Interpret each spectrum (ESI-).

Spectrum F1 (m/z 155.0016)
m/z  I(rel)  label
59.014  1000  C2H3O2- (loss of CH4O3S)
66.049  11
76.970  20
94.980  14
Result: Tentative composition C3H7O5S-. The call may need more than this one scan. tR 11 s. CE 35.
Ranked candidates for C3H8O5S [M-H]-: LLQ, O=S(=O)(O)CC(O)CO, p=0.45; 2,2-dihydroxypropane-1-sulfonic acid, CC(O)(O)CS(=O)(=O)O, p=0.03; none of these, p=0.52

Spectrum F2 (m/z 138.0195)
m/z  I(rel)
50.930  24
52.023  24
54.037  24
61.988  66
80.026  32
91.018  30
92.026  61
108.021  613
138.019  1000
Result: Ion formula C6H4NO3-; adduct and structure open. tR 12 s. CE 35.

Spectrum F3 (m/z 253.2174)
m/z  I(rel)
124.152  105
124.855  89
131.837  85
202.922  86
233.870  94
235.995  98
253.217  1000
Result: Tentative composition C16H29O2-. tR 15 s. CE 35.

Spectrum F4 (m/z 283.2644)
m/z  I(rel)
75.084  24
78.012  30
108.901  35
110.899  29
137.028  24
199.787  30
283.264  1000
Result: Tentative composition C18H35O2-. tR 13 s. CE 35.

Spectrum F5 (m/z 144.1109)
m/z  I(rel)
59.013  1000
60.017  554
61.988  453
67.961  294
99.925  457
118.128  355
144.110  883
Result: Ion formula C8H15O2-; adduct and structure open. What was isolated is the M+1 isotope of that ion. tR 10 s. CE 35.

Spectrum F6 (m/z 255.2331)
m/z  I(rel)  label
53.051  20
59.013  367  C2H3O2-
102.024  18
103.987  17
105.929  20
151.990  21
154.163  22
156.991  23
190.858  17
190.905  17
219.845  84
255.232  1000  C16H31O2- (precursor)
Result: Ion formula C16H31O2-; adduct and structure open. This scan alone may not settle the call. tR 13 s. CE 35.
Ranked candidates for C16H32O2 [M-H]-: tetradecan-2-yl acetate, CCCCCCCCCCCCC(C)OC(C)=O, p=0.05; Tetradecyl acetate, CCCCCCCCCCCCCCOC(C)=O, p=0.04; tetradecan-6-yl acetate, CCCCCCCCC(CCCCC)OC(C)=O, p=0.03; tetradecan-7-yl acetate, CCCCCCCC(CCCCCC)OC(C)=O, p=0.03; none of these, p=0.85

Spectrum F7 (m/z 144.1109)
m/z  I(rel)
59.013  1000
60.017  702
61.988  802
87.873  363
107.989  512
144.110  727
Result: Tentative composition C8H15O2-. What was isolated is the M+1 isotope of that ion. tR 15 s. CE 35.

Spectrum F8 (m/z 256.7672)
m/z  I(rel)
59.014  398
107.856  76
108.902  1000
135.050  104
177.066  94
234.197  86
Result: Likely inorganic or metal-containing ion. This scan alone may not settle the call. tR 10 s. CE 35.

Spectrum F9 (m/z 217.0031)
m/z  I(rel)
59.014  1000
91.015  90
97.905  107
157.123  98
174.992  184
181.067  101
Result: Neutral losses: C2H2O to 174.992. Ranked ion formulas (unconfirmed): C4H11O6P2- (53% of fragment height). tR 11 s. CE 35.

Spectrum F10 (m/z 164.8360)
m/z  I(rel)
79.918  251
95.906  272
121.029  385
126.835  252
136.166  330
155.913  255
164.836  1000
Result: Likely inorganic or metal-containing ion. tR 11 s. CE 35.

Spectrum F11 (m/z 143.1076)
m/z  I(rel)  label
59.013  1000  C2H3O2- (loss of C6H12)
141.067  11
143.107  289  C8H15O2- (precursor)
Result: Ion C8H15O2-, likely [M-H]- of C8H16O2; structure open. tR 12 s. CE 35.
Ranked candidates for C8H16O2 [M-H]-: Hexyl acetate, CCCCCCOC(C)=O, p=0.09; octanoate, CCCCCCCC(=O)O, p=0.09; none of these, p=0.82

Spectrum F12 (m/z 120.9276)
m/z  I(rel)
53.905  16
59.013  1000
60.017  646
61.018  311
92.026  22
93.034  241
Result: Not annotated. The spectrum may be mixed. tR 11 s. CE 35.

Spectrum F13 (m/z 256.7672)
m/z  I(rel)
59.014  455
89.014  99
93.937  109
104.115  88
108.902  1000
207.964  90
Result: Likely inorganic or metal-containing ion. This scan alone may not settle the call. The spectrum may be mixed. tR 15 s. CE 35.

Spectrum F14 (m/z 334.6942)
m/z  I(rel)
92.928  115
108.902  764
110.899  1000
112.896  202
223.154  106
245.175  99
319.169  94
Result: Likely inorganic or metal-containing ion. tR 10 s. CE 35.

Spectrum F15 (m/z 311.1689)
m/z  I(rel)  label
53.038  50
73.899  54
102.994  57
128.959  80
183.012  443  C8H7O3S-
184.019  83  C8H8O3S-•
311.168  1000  C17H27O3S- (precursor)
Result: Tentative composition C17H27O3S-. tR 11 s. CE 35.
Ranked candidates for C17H28O3S [M-H]-: 4-undecan-3-ylbenzenesulfonic acid, CCCCCCCCC(CC)c1ccc(S(=O)(=O)O)cc1, p=0.16; C11-LAS, CCCCCCC(CCCC)c1ccc(S(=O)(=O)O)cc1, p=0.06; 4-undecylbenzenesulfonic acid, CCCCCCCCCCCc1ccc(S(=O)(=O)O)cc1, p=0.05; 4-undecan-2-ylbenzenesulfonic acid, CCCCCCCCCC(C)c1ccc(S(=O)(=O)O)cc1, p=0.03; none of these, p=0.70

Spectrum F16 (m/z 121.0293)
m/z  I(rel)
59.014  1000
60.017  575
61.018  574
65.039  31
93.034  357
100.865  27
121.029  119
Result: Ion C7H5O2-, likely [M-H]- of C7H6O2; structure open. tR 14 s. CE 35.

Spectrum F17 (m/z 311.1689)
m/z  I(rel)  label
59.013  74  C2H3O2-
63.959  54
163.119  51
183.012  434  C8H7O3S-
184.020  79  C8H8O3S-•
193.071  59
228.038  52
264.315  59
278.127  55
311.168  1000  C17H27O3S- (precursor)
Result: Ion C17H27O3S-, likely [M-H]- of C17H28O3S; structure open. Class: Benzene and substituted derivatives. This scan alone may not settle the call. tR 16 s. CE 35.
Ranked candidates for C17H28O3S [M-H]-: 4-undecan-3-ylbenzenesulfonic acid, CCCCCCCCC(CC)c1ccc(S(=O)(=O)O)cc1, p=0.12; 4-undecan-6-ylbenzenesulfonic acid, CCCCCC(CCCCC)c1ccc(S(=O)(=O)O)cc1, p=0.10; C11-LAS, CCCCCCC(CCCC)c1ccc(S(=O)(=O)O)cc1, p=0.06; 4-undecan-2-ylbenzenesulfonic acid, CCCCCCCCCC(C)c1ccc(S(=O)(=O)O)cc1, p=0.06; none of these, p=0.66

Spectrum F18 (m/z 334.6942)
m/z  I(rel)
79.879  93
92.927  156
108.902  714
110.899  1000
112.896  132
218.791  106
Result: Likely inorganic or metal-containing ion. tR 15 s. CE 35.

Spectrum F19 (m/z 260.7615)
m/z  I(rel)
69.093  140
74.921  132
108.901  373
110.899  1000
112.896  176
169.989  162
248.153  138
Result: Likely inorganic or metal-containing ion. This scan alone may not settle the call. tR 12 s. CE 35.

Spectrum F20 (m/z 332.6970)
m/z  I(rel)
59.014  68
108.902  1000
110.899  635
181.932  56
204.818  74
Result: Likely inorganic or metal-containing ion. This scan alone may not settle the call. tR 15 s. CE 35.

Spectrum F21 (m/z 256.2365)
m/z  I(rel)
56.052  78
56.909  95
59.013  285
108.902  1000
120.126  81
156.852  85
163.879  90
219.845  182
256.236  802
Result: Ion formula C16H31O2-; adduct and structure open. What was isolated is the M+1 isotope of that ion. The spectrum may be mixed. tR 15 s. CE 35.

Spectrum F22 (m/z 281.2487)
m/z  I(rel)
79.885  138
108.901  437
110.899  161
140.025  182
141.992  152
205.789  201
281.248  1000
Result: Tentative composition C18H33O2-. Some main peaks are unassigned, so the spectrum may be mixed. tR 11 s. CE 35.

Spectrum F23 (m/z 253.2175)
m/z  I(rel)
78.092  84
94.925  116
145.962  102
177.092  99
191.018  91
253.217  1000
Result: Tentative composition C16H29O2-. tR 9 s. CE 35.

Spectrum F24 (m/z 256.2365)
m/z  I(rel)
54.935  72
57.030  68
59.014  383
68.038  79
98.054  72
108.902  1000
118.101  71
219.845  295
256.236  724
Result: Ion formula C16H31O2-; adduct and structure open. What was isolated is the M+1 isotope of that ion. The spectrum may be mixed. tR 10 s. CE 35.

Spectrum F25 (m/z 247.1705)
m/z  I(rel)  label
61.988  135
110.899  168
175.076  326  C11H11O2- (loss of C5H12)
247.170  1000  C16H23O2- (precursor)
Result: Tentative composition C16H23O2-. tR 12 s. CE 35.

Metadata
Sample origin: Vibrio cholerae
Instrument: Thermo Fusion Orbitrap
Sample metadata: method: hilic neg; material: bacterial cells; strain: N16961 background; factor: mutanat; sample source: Bacterial origin
Data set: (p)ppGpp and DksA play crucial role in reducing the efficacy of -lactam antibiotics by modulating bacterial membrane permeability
